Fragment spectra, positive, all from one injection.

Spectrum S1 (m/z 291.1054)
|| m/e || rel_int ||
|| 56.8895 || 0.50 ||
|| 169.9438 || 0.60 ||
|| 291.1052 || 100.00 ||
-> The ion is C10H20NaO8+. This ion alone may not settle the call. RT = 452 s Collision energy 30.

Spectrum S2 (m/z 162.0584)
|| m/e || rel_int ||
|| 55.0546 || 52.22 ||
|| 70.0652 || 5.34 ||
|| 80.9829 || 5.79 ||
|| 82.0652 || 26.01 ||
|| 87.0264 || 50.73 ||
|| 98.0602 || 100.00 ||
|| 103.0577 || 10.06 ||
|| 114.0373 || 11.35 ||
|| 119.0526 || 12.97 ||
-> Likely formula C6H11NO2S ([M+H]+, ion C6H12NO2S+). Estimated probability 0.76. The spectrum may be mixed. RT = 456 s Collision energy 30.
Peaks:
  119.0526 C5H11OS+ (loss of HNCO)
  114.0373 C5H8NS+ (loss of CH4O2)
  103.0577 C5H11S+ (loss of CHNO2)
  98.0602 C5H8NO+ (loss of CH4OS)
  87.0264 C4H7S+ (loss of C2H5NO2)
  82.0652 C5H8N+ (loss of CH4O2S)
  70.0652 C4H8N+ (loss of C2H4O2S)
  55.0546 C4H7+

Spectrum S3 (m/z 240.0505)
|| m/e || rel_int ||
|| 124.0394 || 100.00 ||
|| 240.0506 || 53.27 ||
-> Ion formula probably C10H10NO6+. Estimated probability 0.74. RT = 460 s Collision energy 30.
Peaks:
  240.0506 C10H10NO6+ (precursor)
  124.0394 C6H6NO2+

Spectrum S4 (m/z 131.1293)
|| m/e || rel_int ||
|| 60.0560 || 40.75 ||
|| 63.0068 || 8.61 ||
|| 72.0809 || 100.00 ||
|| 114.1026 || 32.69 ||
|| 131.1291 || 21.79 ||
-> [M+H]+ of C5H14N4; probably Agmatine, N=C(N)NCCCCN or a near isomer. Estimated probability 0.87. RT = 462 s Collision energy 30.
Peaks:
  131.1291 C5H15N4+ (precursor)
  114.1026 C5H12N3+ (loss of NH3)
  72.0809 C4H10N+ (loss of CH5N3)
Ranked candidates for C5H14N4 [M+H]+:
  Agmatine, N=C(N)NCCCCN 47%
  other 53%

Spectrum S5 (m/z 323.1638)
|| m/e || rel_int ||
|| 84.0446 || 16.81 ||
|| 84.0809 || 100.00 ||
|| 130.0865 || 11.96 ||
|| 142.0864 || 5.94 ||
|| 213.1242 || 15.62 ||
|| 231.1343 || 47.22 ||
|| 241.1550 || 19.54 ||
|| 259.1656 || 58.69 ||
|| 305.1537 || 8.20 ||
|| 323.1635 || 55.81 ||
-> Ion formula probably C13H27N2O5S+. Class: Carboxylic acids and derivatives. Estimated probability 0.81. RT = 470 s Collision energy 30.
Peaks:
  323.1635 C13H27N2O5S+ (precursor)
  305.1537 C13H25N2O4S+ (loss of H2O)
  259.1656 C12H23N2O4+ (loss of CH4OS)
  241.1550 C12H21N2O3+ (loss of CH6O2S)
  231.1343 C10H19N2O4+ (loss of C3H8OS)
  213.1242 C10H17N2O3+
  142.0864 C7H12NO2+
  130.0865 C6H12NO2+
  84.0809 C5H10N+
  84.0446 C4H6NO+

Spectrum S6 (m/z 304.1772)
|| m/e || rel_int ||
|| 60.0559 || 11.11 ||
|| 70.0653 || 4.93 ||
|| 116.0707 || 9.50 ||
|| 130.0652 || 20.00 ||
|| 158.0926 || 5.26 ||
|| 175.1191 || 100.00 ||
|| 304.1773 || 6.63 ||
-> [M+H]+ of C15H21N5O2; best candidate, uncertain: NC(N)=NCCCC(NCc1c[nH]c2ccccc12)C(=O)O. Class: Carboxylic acids and derivatives. Estimated probability 0.57. RT = 480 s Collision energy 30.
Peaks:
  304.1773 C15H22N5O2+ (precursor)
  175.1191 C6H15N4O2+
  158.0926 C6H12N3O2+
  130.0652 C9H8N+
  116.0707 C5H10NO2+
  70.0653 C4H8N+
Ranked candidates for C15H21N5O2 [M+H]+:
  NC(N)=NCCCC(NCc1c[nH]c2ccccc12)C(=O)O 57%
  other 43%

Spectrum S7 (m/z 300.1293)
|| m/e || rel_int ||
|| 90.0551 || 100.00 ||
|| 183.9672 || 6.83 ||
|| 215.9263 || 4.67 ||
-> Low-mass fragments fit 90.0551 C3H8NO2+. Tentative formulas, best first: C10H22NO9+, score 0.66. RT = 480 s Collision energy 30.

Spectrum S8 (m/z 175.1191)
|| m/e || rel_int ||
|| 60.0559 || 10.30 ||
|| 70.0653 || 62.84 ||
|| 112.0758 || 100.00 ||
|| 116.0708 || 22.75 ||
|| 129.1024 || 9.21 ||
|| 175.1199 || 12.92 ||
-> The ion is C6H15N4O2+. This scan alone may not settle the call. The spectrum may be mixed. RT = 489 s Collision energy 30.

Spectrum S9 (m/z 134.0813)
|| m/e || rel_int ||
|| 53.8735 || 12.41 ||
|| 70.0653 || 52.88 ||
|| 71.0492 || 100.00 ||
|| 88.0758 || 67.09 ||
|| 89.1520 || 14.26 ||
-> Likely NC(CCCO)C(=O)O (C5H11NO3, [M+H]+). Estimated probability 0.74. RT = 495 s Collision energy 30.
Peaks:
  88.0758 C4H10NO+ (loss of CH2O2)
  71.0492 C4H7O+ (loss of CH5NO2)
  70.0653 C4H8N+ (loss of CH2O2 + H2O)
Ranked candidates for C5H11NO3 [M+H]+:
  NC(CCCO)C(=O)O 74%
  other 26%

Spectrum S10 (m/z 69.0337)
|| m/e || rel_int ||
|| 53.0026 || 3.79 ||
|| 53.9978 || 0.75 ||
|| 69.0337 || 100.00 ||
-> The ion is C4H5O+. May be an in-source fragment. Estimated probability 0.92. RT = 499 s Collision energy 30.
Peaks:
  69.0337 C4H5O+ (precursor)
  53.0026 C3HO+ (loss of CH4)

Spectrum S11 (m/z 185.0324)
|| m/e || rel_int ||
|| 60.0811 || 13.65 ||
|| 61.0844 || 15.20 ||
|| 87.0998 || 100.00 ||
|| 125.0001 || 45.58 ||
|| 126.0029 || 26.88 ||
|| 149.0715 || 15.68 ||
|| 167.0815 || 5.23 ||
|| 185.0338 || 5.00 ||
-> No annotation. RT = 509 s Collision energy 30.

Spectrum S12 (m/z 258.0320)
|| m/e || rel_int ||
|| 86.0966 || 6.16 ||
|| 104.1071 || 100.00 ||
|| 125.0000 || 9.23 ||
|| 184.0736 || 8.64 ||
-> Unknown. The spectrum may be mixed. RT = 509 s Collision energy 30.

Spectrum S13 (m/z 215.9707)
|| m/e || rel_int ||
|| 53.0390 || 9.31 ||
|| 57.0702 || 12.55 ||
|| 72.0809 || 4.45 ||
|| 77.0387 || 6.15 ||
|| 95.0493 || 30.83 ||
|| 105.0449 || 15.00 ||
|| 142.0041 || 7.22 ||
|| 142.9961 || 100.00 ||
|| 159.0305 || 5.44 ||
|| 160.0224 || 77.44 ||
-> No annotation. The spectrum may be mixed. RT = 509 s Collision energy 30.

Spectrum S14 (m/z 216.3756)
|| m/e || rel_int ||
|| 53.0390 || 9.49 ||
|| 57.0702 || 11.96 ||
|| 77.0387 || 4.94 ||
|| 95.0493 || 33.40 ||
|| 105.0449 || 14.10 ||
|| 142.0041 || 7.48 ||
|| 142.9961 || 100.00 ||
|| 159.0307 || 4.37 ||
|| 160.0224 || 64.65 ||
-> Not annotated. RT = 510 s Collision energy 30.

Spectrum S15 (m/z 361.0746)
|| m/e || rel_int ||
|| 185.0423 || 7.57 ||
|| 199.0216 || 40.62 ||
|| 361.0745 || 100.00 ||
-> [M+Na]+ of C12H18O11; probably ascorbyl glucoside, O=C1OC(C(O)CO)C(O)=C1OC1OC(CO)C(O)C(O)C1O or a near isomer. Estimated probability 0.81. RT = 511 s Collision energy 30.
Peaks:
  361.0745 C12H18NaO11+ (precursor)
  199.0216 C6H8NaO6+
  185.0423 C6H10NaO5+
Ranked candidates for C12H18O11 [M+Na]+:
  ascorbyl glucoside, O=C1OC(C(O)CO)C(O)=C1OC1OC(CO)C(O)C(O)C1O 30%
  other 70%

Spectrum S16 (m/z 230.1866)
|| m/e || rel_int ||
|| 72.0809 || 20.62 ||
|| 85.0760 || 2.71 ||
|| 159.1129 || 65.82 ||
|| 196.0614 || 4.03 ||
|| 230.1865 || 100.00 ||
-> Ion formula probably C11H24N3O2+. Estimated probability 0.83. RT = 512 s Collision energy 30.
Peaks:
  230.1865 C11H24N3O2+ (precursor)
  159.1129 C7H15N2O2+ (loss of C4H9N)
  85.0760 C4H9N2+
  72.0809 C4H10N+

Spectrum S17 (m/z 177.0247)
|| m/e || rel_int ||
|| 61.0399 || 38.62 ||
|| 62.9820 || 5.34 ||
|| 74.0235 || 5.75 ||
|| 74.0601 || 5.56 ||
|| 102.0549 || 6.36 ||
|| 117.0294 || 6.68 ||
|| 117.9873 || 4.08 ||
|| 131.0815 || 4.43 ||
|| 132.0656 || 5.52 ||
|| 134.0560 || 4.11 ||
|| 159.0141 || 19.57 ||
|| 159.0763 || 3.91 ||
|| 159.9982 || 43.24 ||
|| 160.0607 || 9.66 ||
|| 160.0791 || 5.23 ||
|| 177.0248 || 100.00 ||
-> Mass differences fit NH3 to 159.9982, H2O to 159.0141. RT = 519 s Collision energy 30.

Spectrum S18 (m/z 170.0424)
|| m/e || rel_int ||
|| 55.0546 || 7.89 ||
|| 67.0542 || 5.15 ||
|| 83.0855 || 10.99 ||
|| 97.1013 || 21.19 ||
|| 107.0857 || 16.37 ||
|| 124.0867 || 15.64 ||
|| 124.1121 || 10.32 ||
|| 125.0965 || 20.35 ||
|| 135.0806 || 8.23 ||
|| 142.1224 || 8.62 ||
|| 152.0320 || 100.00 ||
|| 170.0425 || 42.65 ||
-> Likely glutamic acid, NC(CCC(=O)O)C(=O)O (C5H9NO4, [M+Na]+). Class: Carboxylic acids and derivatives. Estimated probability 0.81. RT = 519 s Collision energy 30.
Peaks:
  170.0425 C5H9NNaO4+ (precursor)
  152.0320 C5H7NNaO3+ (loss of H2O)
  67.0542 C5H7+
  55.0546 C4H7+
Ranked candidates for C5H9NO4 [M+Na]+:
  glutamic acid, NC(CCC(=O)O)C(=O)O 81%
  other 19%

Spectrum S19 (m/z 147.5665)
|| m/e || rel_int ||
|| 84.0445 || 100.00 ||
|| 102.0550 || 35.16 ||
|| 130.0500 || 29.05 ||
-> Unassigned. The spectrum may be mixed. RT = 520 s Collision energy 30.

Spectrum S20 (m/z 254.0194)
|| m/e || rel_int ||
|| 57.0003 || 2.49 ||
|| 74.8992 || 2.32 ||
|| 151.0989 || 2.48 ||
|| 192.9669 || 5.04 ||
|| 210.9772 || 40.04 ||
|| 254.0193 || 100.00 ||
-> Reads as inorganic or metal-containing ion. Estimated probability 0.65. RT = 525 s Collision energy 30.

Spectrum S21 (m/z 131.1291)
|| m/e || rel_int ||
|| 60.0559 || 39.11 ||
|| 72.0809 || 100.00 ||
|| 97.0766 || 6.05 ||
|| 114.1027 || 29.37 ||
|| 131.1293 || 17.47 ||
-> [M+H]+ of C5H14N4; best candidate, uncertain: Agmatine, N=C(N)NCCCCN. Class: Organonitrogen compounds. Estimated probability 0.58. RT = 529 s Collision energy 30.
Peaks:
  131.1293 C5H15N4+ (precursor)
  114.1027 C5H12N3+ (loss of NH3)
  72.0809 C4H10N+ (loss of CH5N3)
Ranked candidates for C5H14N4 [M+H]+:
  Agmatine, N=C(N)NCCCCN 58%
  other 42%

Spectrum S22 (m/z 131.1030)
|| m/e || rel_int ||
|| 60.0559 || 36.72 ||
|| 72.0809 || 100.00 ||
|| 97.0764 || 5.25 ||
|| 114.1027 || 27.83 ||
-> Unassigned. The spectrum may be mixed. RT = 530 s Collision energy 30.

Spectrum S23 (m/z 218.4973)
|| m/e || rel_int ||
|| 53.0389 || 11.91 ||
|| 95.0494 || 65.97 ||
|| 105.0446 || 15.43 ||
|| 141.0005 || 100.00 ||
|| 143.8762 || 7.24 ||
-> No annotation. RT = 532 s Collision energy 30.

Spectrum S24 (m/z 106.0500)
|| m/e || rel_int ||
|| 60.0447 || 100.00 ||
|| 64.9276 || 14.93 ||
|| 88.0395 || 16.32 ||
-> [M+H]+ of C3H7NO3; best candidate, uncertain: SERINE, NC(CO)C(=O)O. Class: Carboxylic acids and derivatives. Estimated probability 0.62. RT = 534 s Collision energy 30.
Peaks:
  88.0395 C3H6NO2+ (loss of H2O)
  60.0447 C2H6NO+ (loss of CH2O2)
Ranked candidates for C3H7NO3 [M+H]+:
  SERINE, NC(CO)C(=O)O 62%
  other 38%

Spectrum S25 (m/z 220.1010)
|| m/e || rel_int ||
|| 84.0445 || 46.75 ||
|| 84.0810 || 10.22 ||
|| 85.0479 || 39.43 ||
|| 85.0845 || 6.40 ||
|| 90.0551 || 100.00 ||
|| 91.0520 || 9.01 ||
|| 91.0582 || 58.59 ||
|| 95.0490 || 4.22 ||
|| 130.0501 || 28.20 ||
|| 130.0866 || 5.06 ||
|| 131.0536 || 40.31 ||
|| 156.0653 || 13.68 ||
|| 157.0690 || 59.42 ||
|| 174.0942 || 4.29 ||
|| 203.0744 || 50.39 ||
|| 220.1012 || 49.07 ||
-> The ion is C8H15N2O5+. What was isolated is the M+1 isotope of that ion. RT = 539 s Collision energy 30.

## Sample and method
Source: Arabidopsis thaliana
Acquired on: Thermo Q Exactive HF hybrid Orbitrap
Method: HILIC amide, positive mode
Material: plant tissue
Data set: Arabidopsis Nit1 knockout metabolomics
Repository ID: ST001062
